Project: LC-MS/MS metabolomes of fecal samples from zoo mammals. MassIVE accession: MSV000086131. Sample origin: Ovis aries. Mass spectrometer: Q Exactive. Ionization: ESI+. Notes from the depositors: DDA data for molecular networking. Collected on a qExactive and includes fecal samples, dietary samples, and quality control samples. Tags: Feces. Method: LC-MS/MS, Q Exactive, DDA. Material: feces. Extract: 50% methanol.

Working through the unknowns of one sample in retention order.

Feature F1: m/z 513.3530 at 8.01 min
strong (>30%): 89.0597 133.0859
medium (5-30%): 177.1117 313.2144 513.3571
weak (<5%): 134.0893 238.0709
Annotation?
Tentative composition C30H50NaO5+. This ion alone may not settle the call. Estimated probability 0.51.
Annotated peaks: 513.3571 C30H50NaO5+ (precursor); 313.2144 C19H30NaO2+

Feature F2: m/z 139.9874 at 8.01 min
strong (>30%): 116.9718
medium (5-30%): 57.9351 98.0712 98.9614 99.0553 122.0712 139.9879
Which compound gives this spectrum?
Likely inorganic or metal-containing ion. This scan alone may not settle the call. Estimated probability 0.78.

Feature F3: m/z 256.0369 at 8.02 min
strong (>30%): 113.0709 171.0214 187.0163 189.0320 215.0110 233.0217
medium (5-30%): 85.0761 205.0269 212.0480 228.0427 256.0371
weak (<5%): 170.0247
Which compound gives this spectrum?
Neutral losses: CO2 to 212.0480. Small ions: 113.0709 C5H9N2O+.

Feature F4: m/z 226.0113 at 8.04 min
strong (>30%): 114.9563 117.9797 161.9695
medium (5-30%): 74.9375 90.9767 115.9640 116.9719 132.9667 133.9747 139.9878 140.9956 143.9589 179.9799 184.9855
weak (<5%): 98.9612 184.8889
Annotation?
Likely inorganic or metal-containing ion. Estimated probability 0.80.

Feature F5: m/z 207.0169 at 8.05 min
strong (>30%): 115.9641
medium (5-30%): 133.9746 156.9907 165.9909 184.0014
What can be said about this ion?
Likely inorganic or metal-containing ion. Estimated probability 0.80.

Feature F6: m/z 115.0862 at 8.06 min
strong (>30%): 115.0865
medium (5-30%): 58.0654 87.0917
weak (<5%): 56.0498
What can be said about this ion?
Likely formula C5H10N2O ([M+H]+, ion C5H11N2O+). Estimated probability 0.90.
Candidates for C5H10N2O [M+H]+, with the chance of each: 1,3-Dimethyl-2-imidazolidinone, CN1CCN(C)C1=O: 34%; 1-methylpiperazin-2-one, CN1CCNCC1=O: 7%; other: 59%
Annotated peaks: 115.0865 C5H11N2O+ (precursor); 87.0917 C4H11N2+; 58.0654 C3H8N+; 56.0498 C3H6N+

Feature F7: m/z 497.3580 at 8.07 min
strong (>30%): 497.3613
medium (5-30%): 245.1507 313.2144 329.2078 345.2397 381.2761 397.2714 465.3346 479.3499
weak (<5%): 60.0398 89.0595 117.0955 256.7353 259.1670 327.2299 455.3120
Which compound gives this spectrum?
Tentative composition C30H50NaO4+. Estimated probability 0.79.
Candidates for C30H50O4 [M+Na]+, with the chance of each: Bryodulcosigenin, CC(CCC(O)C(C)(C)O)C1CCC2(C)C3CC=C4C(CCC(O)C4(C)C)C3(C)C(=O)CC12C: 13%; other: 87%
Annotated peaks: 497.3613 C30H50NaO4+ (precursor); 479.3499 C30H48NaO3+; 465.3346 C29H46NaO3+; 455.3120 C27H44NaO4+; 397.2714 C24H38NaO3+; 381.2761 C24H38NaO2+; 345.2397 C20H34NaO3+; 329.2078 C19H30NaO3+; 327.2299 C20H32NaO2+; 313.2144 C19H30NaO2+; 259.1670 C15H24NaO2+; 245.1507 C14H22NaO2+

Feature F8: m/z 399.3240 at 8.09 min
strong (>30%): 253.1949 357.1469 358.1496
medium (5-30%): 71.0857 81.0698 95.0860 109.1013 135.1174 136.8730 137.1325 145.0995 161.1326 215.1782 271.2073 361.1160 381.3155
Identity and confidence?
Tentative composition C27H43O2+.

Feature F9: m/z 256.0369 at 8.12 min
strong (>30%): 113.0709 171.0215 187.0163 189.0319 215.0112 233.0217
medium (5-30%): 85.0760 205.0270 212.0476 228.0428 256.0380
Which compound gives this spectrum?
Neutral losses: CO2 to 212.0476. Small ions: 113.0709 C5H9N2O+.

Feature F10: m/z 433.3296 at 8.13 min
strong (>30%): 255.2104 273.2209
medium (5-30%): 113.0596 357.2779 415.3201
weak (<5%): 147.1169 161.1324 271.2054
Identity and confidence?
Tentatively Barbourgenin, CC1C2C(CC3C4CCC5CC(O)CCC5(C)C4CCC32C)OC12CCC(CO)CO2 or a related isomer (C27H44O4, [M+H]+). Estimated probability 0.51.
Candidates for C27H44O4 [M+H]+, with the chance of each: Barbourgenin, CC1C2C(CC3C4CCC5CC(O)CCC5(C)C4CCC32C)OC12CCC(CO)CO2: 5%; CC1C2C(CC3C4CCC5CC(O)CCC5(C)C4CCC32C)OC12CCC(C)(O)CO2: 5%; CC1COC2(OC3CC4C5CCC6CC(O)CCC6(C)C5CCC4(C)C3C2C)C(O)C1: 4%; CC1COC(C2(O)OC3CC4C5CCC6CC(O)CCC6(C)C5CCC4(C)C3C2C)C1: 3%; other: 83%
Annotated peaks: 415.3201 C27H43O3+; 357.2779 C24H37O2+; 273.2209 C19H29O+; 271.2054 C19H27O+; 255.2104 C19H27+; 161.1324 C12H17+; 147.1169 C11H15+; 113.0596 C6H9O2+

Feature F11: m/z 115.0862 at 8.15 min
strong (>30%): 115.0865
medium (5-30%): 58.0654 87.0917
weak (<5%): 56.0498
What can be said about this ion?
Tentatively 1,3-Dimethyl-2-imidazolidinone, CN1CCN(C)C1=O (C5H10N2O, [M+H]+). Estimated probability 0.68.
Candidates for C5H10N2O [M+H]+, with the chance of each: 1,3-Dimethyl-2-imidazolidinone, CN1CCN(C)C1=O: 68%; 1-methylpiperazin-2-one, CN1CCNCC1=O: 7%; other: 25%
Annotated peaks: 115.0865 C5H11N2O+ (precursor); 87.0917 C4H11N2+; 58.0654 C3H8N+; 56.0498 C3H6N+

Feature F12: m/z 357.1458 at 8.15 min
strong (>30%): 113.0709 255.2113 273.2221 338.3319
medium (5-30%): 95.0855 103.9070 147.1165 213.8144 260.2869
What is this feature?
Small ions: 147.1165 C11H15+, 113.0709 C5H9N2O+, 95.0855 C7H11+.

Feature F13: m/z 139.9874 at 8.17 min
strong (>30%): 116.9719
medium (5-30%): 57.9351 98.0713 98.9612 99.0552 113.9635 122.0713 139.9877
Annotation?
Likely inorganic or metal-containing ion. This scan alone may not settle the call. Estimated probability 0.78.

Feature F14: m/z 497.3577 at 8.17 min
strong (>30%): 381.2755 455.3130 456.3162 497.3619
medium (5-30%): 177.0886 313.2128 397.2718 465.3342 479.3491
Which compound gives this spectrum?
Tentative composition C30H50NaO4+. Estimated probability 0.57.
Annotated peaks: 497.3619 C30H50NaO4+ (precursor); 479.3491 C30H48NaO3+; 465.3342 C29H46NaO3+; 455.3130 C27H44NaO4+; 397.2718 C24H38NaO3+; 381.2755 C24H38NaO2+; 313.2128 C19H30NaO2+; 177.0886 C9H14NaO2+

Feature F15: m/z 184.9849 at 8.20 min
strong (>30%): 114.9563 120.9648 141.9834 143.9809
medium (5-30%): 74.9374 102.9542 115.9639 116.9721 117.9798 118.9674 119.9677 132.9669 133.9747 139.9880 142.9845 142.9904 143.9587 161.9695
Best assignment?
Likely inorganic or metal-containing ion. Estimated probability 0.80.

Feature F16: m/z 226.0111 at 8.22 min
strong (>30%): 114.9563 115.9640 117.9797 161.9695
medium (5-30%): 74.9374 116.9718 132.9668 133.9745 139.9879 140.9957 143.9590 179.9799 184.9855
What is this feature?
Likely inorganic or metal-containing ion. Estimated probability 0.80.

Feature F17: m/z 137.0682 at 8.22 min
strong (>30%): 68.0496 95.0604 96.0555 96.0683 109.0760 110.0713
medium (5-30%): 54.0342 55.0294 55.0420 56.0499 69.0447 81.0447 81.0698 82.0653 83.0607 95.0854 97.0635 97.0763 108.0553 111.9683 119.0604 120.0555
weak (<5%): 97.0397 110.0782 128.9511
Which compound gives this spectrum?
Small ions: 108.0553 C5H6N3+, 97.0763 C5H9N2+, 96.0555 C4H6N3+, 95.0604 C5H7N2+, 83.0607 C4H7N2+, 82.0653 C5H8N+, 81.0447 C4H5N2+, 69.0447 C3H5N2+, 68.0496 C4H6N+, 56.0499 C3H6N+, 55.0294 C2H3N2+, 54.0342 C3H4N+.

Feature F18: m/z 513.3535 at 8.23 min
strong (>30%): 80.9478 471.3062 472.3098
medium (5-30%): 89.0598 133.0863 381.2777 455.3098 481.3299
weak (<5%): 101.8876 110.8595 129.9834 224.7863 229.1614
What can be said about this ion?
Small ions: 133.0863 C6H13O3+, 89.0598 C4H9O2+.

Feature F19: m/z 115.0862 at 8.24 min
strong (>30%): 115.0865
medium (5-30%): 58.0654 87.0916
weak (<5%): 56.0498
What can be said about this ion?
Tentatively 1,3-Dimethyl-2-imidazolidinone, CN1CCN(C)C1=O (C5H10N2O, [M+H]+). Estimated probability 0.68.
Candidates for C5H10N2O [M+H]+, with the chance of each: 1,3-Dimethyl-2-imidazolidinone, CN1CCN(C)C1=O: 68%; 1-methylpiperazin-2-one, CN1CCNCC1=O: 7%; other: 25%
Annotated peaks: 115.0865 C5H11N2O+ (precursor); 87.0916 C4H11N2+; 58.0654 C3H8N+; 56.0498 C3H6N+
